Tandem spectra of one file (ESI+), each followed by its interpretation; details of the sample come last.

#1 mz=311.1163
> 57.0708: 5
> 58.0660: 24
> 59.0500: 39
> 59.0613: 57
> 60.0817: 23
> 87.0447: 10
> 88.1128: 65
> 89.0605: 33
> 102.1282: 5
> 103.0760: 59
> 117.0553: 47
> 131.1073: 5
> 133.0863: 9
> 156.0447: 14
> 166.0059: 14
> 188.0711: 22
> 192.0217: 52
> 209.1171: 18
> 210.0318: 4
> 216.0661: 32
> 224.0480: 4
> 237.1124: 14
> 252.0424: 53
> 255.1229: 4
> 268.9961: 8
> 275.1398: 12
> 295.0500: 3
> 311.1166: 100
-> Candidate ion formulas, none certain: C15H20ClN2O3+, score 0.09. Losses from the precursor: HCl to 275.1398, C3H9N to 252.0424. By mass alone: 117.0553 C5H9O3+, 102.1282 C6H16N+, 89.0605 C4H9O2+, 88.1128 C5H14N+, 87.0447 C4H7O2+, 60.0817 C3H10N+, 59.0613 C2H7N2+, 59.0500 C3H7O+, 58.0660 C3H8N+, 57.0708 C4H9+. Possible markers: 89.0605 (polyethylene glycol unit). RT = 103 s

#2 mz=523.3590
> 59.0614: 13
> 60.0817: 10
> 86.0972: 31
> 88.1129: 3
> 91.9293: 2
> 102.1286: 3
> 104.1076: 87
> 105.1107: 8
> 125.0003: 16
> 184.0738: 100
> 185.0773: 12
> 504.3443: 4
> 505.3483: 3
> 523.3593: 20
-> Ion formula C26H53NO7P+; adduct and structure open. Class: Glycerophospholipids. What was isolated is the M+1 isotope of that ion. RT = 267 s

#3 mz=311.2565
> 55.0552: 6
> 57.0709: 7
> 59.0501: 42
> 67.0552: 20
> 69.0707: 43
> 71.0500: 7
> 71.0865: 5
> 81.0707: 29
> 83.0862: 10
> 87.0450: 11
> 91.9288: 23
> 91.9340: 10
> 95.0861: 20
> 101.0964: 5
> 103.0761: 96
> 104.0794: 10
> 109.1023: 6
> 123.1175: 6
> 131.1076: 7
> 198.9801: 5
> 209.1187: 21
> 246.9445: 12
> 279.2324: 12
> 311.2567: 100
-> Candidate ion formulas, none certain: C19H35O3+, score 0.29. Losses from the precursor: CH4O to 279.2324. By mass alone: 123.1175 C9H15+, 109.1023 C8H13+, 95.0861 C7H11+, 87.0450 C4H7O2+, 83.0862 C6H11+, 81.0707 C6H9+, 71.0865 C5H11+, 69.0707 C5H9+, 67.0552 C5H7+, 59.0501 C3H7O+, 57.0709 C4H9+, 55.0552 C4H7+. RT = 269 s

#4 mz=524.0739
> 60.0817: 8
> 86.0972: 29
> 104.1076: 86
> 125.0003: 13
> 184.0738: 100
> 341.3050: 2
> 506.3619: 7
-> By mass alone: 104.1076 C5H14NO+, 86.0972 C5H12N+, 60.0817 C3H10N+. Possible markers: 104.1076 (choline). RT = 298 s

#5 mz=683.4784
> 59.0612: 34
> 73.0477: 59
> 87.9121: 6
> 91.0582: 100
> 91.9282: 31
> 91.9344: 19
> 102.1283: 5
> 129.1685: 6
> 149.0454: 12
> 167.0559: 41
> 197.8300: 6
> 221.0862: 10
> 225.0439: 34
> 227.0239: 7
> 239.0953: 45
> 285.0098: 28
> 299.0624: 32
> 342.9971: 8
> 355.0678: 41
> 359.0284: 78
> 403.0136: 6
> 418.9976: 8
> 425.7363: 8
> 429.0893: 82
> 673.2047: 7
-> By mass alone: 102.1283 C6H16N+, 59.0612 C2H7N2+. RT = 540 s

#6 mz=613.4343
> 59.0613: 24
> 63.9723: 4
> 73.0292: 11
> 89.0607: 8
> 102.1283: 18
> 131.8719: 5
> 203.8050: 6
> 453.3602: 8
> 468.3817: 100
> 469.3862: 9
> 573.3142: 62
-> By mass alone: 102.1283 C6H16N+, 89.0607 C4H9O2+, 73.0292 C3H5O2+, 59.0613 C2H7N2+. RT = 566 s

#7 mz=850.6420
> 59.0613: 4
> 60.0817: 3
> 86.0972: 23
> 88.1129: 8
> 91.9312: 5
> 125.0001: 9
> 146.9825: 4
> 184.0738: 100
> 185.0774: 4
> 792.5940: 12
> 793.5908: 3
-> By mass alone: 88.1129 C5H14N+, 86.0972 C5H12N+. RT = 764 s

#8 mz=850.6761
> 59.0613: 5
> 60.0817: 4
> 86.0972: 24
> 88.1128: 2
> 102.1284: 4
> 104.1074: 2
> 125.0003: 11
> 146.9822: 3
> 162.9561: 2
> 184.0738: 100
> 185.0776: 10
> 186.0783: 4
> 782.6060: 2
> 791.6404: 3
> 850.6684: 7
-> Probably PC O-42:5, C50H92NO7P, as [M+H]+. RT = 819 s.
Peak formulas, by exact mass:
86.0972: C5H12N+
102.1284: C6H16N+
125.0003: C2H6O4P+
184.0738: C5H15NO4P+
850.6684: precursor

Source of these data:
Organism: Homo sapiens
Mass spectrometer: Q-Exactive
Preparation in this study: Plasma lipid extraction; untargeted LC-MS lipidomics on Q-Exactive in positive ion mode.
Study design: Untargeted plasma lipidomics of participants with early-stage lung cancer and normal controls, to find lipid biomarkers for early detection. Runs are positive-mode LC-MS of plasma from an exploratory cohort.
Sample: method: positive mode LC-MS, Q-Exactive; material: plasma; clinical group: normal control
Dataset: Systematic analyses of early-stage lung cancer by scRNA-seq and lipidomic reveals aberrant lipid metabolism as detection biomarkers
